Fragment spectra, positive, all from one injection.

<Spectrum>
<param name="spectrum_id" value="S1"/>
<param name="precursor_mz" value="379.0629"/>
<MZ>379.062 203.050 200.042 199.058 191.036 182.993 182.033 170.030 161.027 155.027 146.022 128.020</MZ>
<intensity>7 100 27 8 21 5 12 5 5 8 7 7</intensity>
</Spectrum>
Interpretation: Ranked ion formulas (unconfirmed): C11H16N4O9P+, score 0.21. tR 1.1 min.

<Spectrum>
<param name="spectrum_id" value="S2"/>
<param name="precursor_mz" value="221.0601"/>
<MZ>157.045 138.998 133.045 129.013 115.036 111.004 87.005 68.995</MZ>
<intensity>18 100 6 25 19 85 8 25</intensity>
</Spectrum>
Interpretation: Precursor loses CH2O2 + H2O to 157.045. tR 0.9 min.

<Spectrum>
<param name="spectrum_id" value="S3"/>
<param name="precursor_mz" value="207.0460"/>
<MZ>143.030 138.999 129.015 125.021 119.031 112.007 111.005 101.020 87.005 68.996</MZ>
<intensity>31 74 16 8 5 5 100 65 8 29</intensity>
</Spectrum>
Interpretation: Precursor loses CH2O2 + H2O to 143.030. Low-mass fragments fit 87.005 C3H3O3+. Ranked ion formulas (unconfirmed): C5H12NaO7+, score 0.19. tR 0.4 min.

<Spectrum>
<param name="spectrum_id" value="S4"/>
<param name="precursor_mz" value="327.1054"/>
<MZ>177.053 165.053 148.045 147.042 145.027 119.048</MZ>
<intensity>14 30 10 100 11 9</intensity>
<annotation>"C10H9O3+ (loss of C5H10O5)" "C9H9O3+ (loss of C6H10O5)" "" "C9H7O2+ (loss of C6H12O6)" "C9H5O2+ (loss of C6H14O6)" "C8H7O+"</annotation>
</Spectrum>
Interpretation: [M+H]+ of C15H18O8; probably Coumaroyl Hexoside, O=C(C=Cc1ccc(O)cc1)OC1OC(CO)C(O)C(O)C1O or a near isomer. tR 2.2 min.
Ranked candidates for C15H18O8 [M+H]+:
- Coumaroyl Hexoside, O=C(C=Cc1ccc(O)cc1)OC1OC(CO)C(O)C(O)C1O, p=16%
- O=C(O)C=Cc1ccc(OC2OC(CO)C(O)C(O)C2O)cc1, p=7%
- O=C(C=Cc1ccccc1O)OC1OC(CO)C(O)C(O)C1O, p=4%
- O=C(C=Cc1ccc(O)cc1)OCC1OC(O)C(O)C(O)C1O, p=3%
- O=c1ccc2c(o1)CC(OC1OC(CO)C(O)C(O)C1O)C=C2, p=3%
- something else, p=67%

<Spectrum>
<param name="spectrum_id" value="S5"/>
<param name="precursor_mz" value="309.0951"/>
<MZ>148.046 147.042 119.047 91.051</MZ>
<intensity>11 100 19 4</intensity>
<annotation>"" "C9H7O2+ (loss of C6H10O5)" "C8H7O+ (loss of C7H10O6)" ""</annotation>
</Spectrum>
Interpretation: Tentatively O=C(C=Cc1ccc(O)cc1)OC1C(O)OC(CO)C(O)C1O or a related isomer (C15H18O8, [M+H-H2O]+). Class: Cinnamic acids and derivatives. tR 2.5 min.

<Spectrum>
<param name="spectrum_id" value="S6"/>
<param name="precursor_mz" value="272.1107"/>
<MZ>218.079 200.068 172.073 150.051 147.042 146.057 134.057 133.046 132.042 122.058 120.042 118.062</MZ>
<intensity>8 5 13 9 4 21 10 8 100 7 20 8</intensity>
<annotation>"C12H12NO3+ (loss of 3 H2O)" "C12H10NO2+ (loss of H8O4)" "C11H10NO+ (loss of CH8O5)" "" "C9H7O2+ (loss of C3H11NO4)" "C9H8NO+ (loss of C3H10O5)" "C8H8NO+ (loss of C4H10O5)" "" "C8H6NO+ (loss of C4H12O5)" "C7H8NO+ (loss of C5H10O5)" "C7H6NO+ (loss of C5H12O5)" "C8H8N+ (loss of C4H10O6)"</annotation>
</Spectrum>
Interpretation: [M+H]+ of C12H17NO6; best candidate, uncertain: O=C(O)c1ccccc1NCC(O)C(O)C(O)CO. Class: Benzene and substituted derivatives. tR 2.5 min.
Ranked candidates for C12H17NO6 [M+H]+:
- O=C(O)c1ccccc1NCC(O)C(O)C(O)CO, p=69%
- something else, p=31%

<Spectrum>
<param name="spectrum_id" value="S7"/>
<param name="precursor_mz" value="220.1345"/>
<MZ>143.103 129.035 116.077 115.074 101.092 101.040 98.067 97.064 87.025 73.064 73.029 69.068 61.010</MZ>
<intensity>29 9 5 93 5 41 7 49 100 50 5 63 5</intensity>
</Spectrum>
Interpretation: Ranked ion formulas (unconfirmed): C10H22NO2S+, score 0.75. The first would be C10H21NO2S as [M+H]+. If C10H22NO2S+: peaks explained: 115.074 C6H11O2+, 101.040 C5H9S+, 97.064 C6H9O+, 87.025 C4H7S+, 73.064 C4H9O+, 73.029 C3H5O2+, 69.068 C5H9+, 61.010 C2H5S+. tR 4.0 min.

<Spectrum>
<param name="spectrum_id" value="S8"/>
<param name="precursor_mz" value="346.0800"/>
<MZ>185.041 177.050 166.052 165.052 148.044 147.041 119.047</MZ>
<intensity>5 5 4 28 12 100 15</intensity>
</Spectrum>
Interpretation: No confident match or formula. tR 2.1 min.

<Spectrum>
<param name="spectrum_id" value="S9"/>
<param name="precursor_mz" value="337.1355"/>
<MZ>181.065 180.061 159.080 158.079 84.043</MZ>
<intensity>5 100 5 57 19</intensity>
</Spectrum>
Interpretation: Ranked ion formulas (unconfirmed): C16H21N2O6+, score 0.10. tR 1.1 min.

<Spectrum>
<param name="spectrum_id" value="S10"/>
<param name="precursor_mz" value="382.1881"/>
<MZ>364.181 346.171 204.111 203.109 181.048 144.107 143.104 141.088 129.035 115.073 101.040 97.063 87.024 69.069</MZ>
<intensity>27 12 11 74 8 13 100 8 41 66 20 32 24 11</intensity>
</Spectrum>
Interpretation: Low-mass fragments fit 69.069 C5H9+. Ranked ion formulas (unconfirmed): C16H32NO7S+, score 0.36. tR 3.9 min.

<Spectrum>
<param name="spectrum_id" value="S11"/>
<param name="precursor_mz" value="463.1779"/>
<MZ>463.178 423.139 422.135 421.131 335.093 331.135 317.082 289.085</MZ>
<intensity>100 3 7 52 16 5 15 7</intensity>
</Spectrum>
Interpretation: Precursor loses C3H6 to 421.131. Ranked ion formulas (unconfirmed): C25H27N4O3S+, score 0.09. tR 3.2 min.

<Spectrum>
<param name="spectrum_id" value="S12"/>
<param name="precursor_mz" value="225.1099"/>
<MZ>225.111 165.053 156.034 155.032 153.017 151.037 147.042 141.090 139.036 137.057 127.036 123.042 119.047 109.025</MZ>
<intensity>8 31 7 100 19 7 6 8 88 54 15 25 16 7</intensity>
<annotation>"C12H17O4+ precursor" "C9H9O3+ (loss of C3H8O)" "" "C7H7O4+ (loss of C5H10)" "C7H5O4+ (loss of C5H12)" "C8H7O3+ (loss of C4H10O)" "C9H7O2+ (loss of C3H10O2)" "C8H13O2+ (loss of C4H4O2)" "C7H7O3+ (loss of C5H10O)" "C8H9O2+ (loss of C4H8O2)" "C6H7O3+ (loss of C6H10O)" "C7H7O2+ (loss of C5H10O2)" "C8H7O+ (loss of C4H10O3)" ""</annotation>
</Spectrum>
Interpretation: [M+H]+ of C12H16O4; best candidate, uncertain: 2,4,6-trihydroxyphenylhexan-1-one, CCCCCC(=O)c1c(O)cc(O)cc1O. Class: Organooxygen compounds. tR 4.7 min.
Ranked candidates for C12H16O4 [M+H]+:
- 2,4,6-trihydroxyphenylhexan-1-one, CCCCCC(=O)c1c(O)cc(O)cc1O, p=62%
- something else, p=38%

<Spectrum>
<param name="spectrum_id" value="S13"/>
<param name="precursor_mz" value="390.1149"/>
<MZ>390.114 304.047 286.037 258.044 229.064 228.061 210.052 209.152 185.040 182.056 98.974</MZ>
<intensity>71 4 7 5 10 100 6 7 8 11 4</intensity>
<annotation>"C17H21NNaO8+ precursor" "" "" "" "" "C11H11NNaO3+ (loss of C6H10O5)" "" "" "C6H10NaO5+" "C10H9NNaO+" ""</annotation>
</Spectrum>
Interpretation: Ion C17H21NNaO8+, likely [M+Na]+ of C17H21NO8; structure open. tR 3.3 min.
Ranked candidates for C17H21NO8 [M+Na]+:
- O=C(O)C(Cc1c[nH]c2ccccc12)OC1OC(CO)C(O)C(O)C1O (in silico), p=15%
- something else, p=85%

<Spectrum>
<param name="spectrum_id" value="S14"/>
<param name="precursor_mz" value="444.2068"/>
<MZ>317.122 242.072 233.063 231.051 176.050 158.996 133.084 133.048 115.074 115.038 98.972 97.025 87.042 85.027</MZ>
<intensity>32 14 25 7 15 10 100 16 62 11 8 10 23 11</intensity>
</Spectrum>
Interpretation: Low-mass fragments fit 115.038 C5H7O3+, 87.042 C4H7O2+. tR 1.8 min.

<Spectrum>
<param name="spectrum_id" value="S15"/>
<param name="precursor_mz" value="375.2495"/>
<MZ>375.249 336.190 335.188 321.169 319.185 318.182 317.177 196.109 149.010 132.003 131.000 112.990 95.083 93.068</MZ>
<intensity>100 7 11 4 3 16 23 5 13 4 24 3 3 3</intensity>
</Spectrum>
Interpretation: The ion is C21H36NaO4+. This ion alone may not settle the call. tR 7.7 min.

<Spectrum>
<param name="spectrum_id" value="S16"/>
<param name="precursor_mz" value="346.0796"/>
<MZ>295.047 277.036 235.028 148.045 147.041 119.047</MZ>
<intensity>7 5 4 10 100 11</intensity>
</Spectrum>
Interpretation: No confident match or formula. tR 2.5 min.

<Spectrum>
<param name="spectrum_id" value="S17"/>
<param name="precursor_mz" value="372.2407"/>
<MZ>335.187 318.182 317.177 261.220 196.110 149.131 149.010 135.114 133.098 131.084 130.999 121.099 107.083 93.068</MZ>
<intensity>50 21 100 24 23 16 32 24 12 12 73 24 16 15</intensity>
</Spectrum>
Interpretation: Low-mass fragments fit 149.131 C11H17+. tR 7.7 min.

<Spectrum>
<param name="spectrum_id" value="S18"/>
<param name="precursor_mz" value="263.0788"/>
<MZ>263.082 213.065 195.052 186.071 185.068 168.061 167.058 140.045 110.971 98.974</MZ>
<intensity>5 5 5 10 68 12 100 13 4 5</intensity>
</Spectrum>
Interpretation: [M+H]+ of C16H10N2O2; best candidate, uncertain: furan-2-yl(9H-pyrido[3,4-b]indol-1-yl)methanone, O=C(c1ccco1)c1nccc2c1[nH]c1ccccc12. Some main peaks are unassigned, so the spectrum may be mixed. tR 6.3 min.

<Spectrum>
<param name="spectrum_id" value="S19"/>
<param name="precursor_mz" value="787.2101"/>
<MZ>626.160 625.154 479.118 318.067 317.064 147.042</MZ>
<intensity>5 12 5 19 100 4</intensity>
<annotation>"" "" "" "" "C16H13O7+" "C9H7O2+"</annotation>
</Spectrum>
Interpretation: Tentatively Petunidin 3-(6''-p-coumarylglucoside)-5-glucoside, COc1cc(-c2[o+]c3cc(O)cc(OC4OC(CO)C(O)C(O)C4O)c3cc2OC2OC(COC(=O)C=Cc3ccc(O)cc3)C(O)C(O)C2O)cc(O)c1O or a related isomer (C37H39O19, [M]+). Class: Flavonoids. tR 3.7 min.
Ranked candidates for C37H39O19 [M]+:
- Petunidin 3-(6''-p-coumarylglucoside)-5-glucoside, COc1cc(-c2[o+]c3cc(O)cc(OC4OC(CO)C(O)C(O)C4O)c3cc2OC2OC(COC(=O)C=Cc3ccc(O)cc3)C(O)C(O)C2O)cc(O)c1O, p=29%
- COc1cc(-c2[o+]c3cc(O)cc(OC4OC(CO)C(O)C(O)C4O)c3cc2OC2OC(CO)C(OC(=O)C=Cc3ccc(O)cc3)C(O)C2O)cc(O)c1O, p=7%
- something else, p=64%

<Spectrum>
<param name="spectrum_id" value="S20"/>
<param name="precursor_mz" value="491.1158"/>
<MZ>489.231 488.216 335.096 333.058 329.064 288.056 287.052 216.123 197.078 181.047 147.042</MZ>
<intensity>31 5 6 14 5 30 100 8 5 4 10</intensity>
<annotation>"" "" "" "C16H13O8+ (loss of C7H10O4)" "C17H13O7+ (loss of C6H10O5)" "" "C15H11O6+" "" "C10H13O4+" "C9H9O4+" "C9H7O2+"</annotation>
</Spectrum>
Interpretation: Tentative composition C23H23O12+. tR 3.7 min.
Ranked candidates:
- CC(=O)OCC1OC(Oc2cc(O)c3c(=O)c(O)c(-c4ccc(O)cc4)oc3c2)C(O)C(O)C1O as [M+H]+, p=7%
- Cyanidin 3-(6''-acetyl-galactoside), CC(=O)OCC1OC(Oc2cc3c(O)cc(O)cc3[o+]c2-c2ccc(O)c(O)c2)C(O)C(O)C1O as [M]+, p=5%
- CC(=O)Oc1cc(O)c2c(=O)c(OC3OC(CO)C(O)C(O)C3O)c(-c3ccc(O)cc3)oc2c1 as [M+H]+, p=5%
- something else, p=83%

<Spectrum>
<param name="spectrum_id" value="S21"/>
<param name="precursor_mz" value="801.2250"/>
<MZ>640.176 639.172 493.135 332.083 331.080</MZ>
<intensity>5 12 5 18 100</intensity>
<annotation>"" "" "C16H29O17+" "" "C17H15O7+"</annotation>
</Spectrum>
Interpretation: Tentatively COc1cc(-c2[o+]c3cc(O)cc(OC4OC(COC(=O)C=Cc5ccc(O)cc5)C(O)C(O)C4O)c3cc2OC2OC(CO)C(O)C(O)C2O)cc(OC)c1O or a related isomer (C38H41O19, [M]+). Class: Flavonoids. tR 3.9 min.
Ranked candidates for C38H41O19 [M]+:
- COc1cc(-c2[o+]c3cc(O)cc(OC4OC(CO)C(O)C(O)C4O)c3cc2OC2OC(COC(=O)C=Cc3ccc(O)cc3)C(O)C(O)C2O)cc(OC)c1O, p=17%
- COc1cc(-c2[o+]c3cc(O)cc(OC4OC(COC(=O)C=Cc5ccc(O)cc5)C(O)C(O)C4O)c3cc2OC2OC(CO)C(O)C(O)C2O)cc(OC)c1O, p=10%
- something else, p=73%

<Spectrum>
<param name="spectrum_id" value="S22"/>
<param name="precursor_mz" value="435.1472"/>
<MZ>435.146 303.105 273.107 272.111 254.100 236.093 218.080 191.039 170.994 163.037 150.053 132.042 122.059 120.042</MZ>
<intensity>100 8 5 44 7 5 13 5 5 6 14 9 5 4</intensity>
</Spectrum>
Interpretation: Tentative composition C16H28NaO12+. This scan alone may not settle the call. tR 1.1 min.

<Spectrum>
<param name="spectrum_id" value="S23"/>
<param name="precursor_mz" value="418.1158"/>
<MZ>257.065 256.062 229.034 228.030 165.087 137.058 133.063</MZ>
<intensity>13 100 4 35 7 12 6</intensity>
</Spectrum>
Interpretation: Precursor loses C6H10O5 to 256.062. tR 3.1 min.

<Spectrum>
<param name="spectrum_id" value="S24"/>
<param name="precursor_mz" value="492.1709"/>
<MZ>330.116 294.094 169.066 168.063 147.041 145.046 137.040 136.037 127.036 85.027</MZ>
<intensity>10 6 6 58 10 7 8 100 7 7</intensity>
<annotation>"C14H20NO8+ (loss of C6H10O5)" "C14H16NO6+ (loss of C6H14O7)" "" "C8H10NO3+" "" "C6H9O4+" "" "C7H6NO2+" "C6H7O3+" "C4H5O2+"</annotation>
</Spectrum>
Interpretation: Tentative composition C20H30NO13+. tR 3.2 min.
Ranked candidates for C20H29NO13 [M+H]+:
- COC(=O)C1(O)CC(OC(C)=O)C(NC(C)=O)C(C(OC(C)=O)C(COC(C)=O)OC(C)=O)O1, p=23%
- COC(=O)Cc1cccc(=O)n1C1OC(CO)C(O)C(OC2OC(CO)C(O)C(O)C2O)C1O (in silico), p=3%
- something else, p=74%

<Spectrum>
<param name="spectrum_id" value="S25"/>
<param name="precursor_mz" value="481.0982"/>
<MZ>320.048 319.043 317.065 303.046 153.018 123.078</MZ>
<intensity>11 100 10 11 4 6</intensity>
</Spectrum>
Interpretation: Precursor loses C6H10O5 to 319.043. Ranked ion formulas (unconfirmed): C18H25O13S+, score 0.50. The first would be C18H24O13S as [M+H]+. If C18H25O13S+: peaks explained: 303.046 C15H11O7+, 153.018 C4H9O4S+, 123.078 C8H11O+. tR 4.2 min.

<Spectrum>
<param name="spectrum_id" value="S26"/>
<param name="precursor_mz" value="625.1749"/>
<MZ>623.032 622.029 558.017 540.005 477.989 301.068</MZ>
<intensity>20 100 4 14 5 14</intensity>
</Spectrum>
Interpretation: The ion is C28H33O16+. Some main peaks are unassigned, so the spectrum may be mixed. tR 2.8 min.

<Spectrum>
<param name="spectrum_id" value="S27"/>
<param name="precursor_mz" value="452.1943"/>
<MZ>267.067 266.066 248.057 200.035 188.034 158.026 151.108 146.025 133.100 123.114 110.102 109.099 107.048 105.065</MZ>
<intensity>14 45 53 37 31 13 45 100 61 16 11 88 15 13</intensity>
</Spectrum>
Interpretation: Unassigned. tR 4.2 min.

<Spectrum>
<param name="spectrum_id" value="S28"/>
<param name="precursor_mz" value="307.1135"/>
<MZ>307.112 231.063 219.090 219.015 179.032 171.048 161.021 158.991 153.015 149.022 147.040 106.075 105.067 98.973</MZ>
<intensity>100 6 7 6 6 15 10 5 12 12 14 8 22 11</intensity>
<annotation>"C14H20NaO6+ precursor" "" "" "" "C9H7O4+ (loss of C5H13NaO2)" "" "C9H5O3+ (loss of C5H15NaO3)" "C5H3O6+ (loss of C9H17Na)" "" "C8H5O3+ (loss of C6H15NaO3)" "C7H8NaO2+ (loss of C7H12O4)" "" "" ""</annotation>
</Spectrum>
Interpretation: [M+Na]+ of C14H20O6; probably Phenylethyl 2-Glucoside, OCC1OC(OCCc2ccccc2)C(O)C(O)C1O or a near isomer. Class: Organooxygen compounds. This ion alone may not settle the call. tR 3.3 min.

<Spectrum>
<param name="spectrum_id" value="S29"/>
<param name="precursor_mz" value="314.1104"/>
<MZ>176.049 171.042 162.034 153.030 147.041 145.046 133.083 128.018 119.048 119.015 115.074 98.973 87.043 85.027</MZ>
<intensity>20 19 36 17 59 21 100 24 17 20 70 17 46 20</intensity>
<annotation>"" "C11H7O2+ (loss of C3H10N3NaO2)" "" "C9H6NaO+ (loss of C5H11N3O3)" "C7H8NaO2+ (loss of C7H9N3O2)" "" "" "" "C8H7O+ (loss of C6H10N3NaO3)" "" "C6H11O2+ (loss of C8H6N3NaO2)" "" "C4H7O2+" "C4H5O2+"</annotation>
</Spectrum>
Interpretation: Tentative composition C14H17N3NaO4+. This ion alone may not settle the call. tR 1.6 min.

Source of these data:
Source given for the study: food metagenome
MS platform: maXis
Study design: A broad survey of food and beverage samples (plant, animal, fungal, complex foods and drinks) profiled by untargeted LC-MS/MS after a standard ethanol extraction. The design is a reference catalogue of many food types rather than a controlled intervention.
Extract: ethanol-water (19:1)
Food category: food_source_plant
Method: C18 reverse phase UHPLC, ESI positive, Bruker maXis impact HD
Material: Jelly_all_flavors
Setting: solid material, frozen
Project: GFOP - Food - Beverage - Data set 1
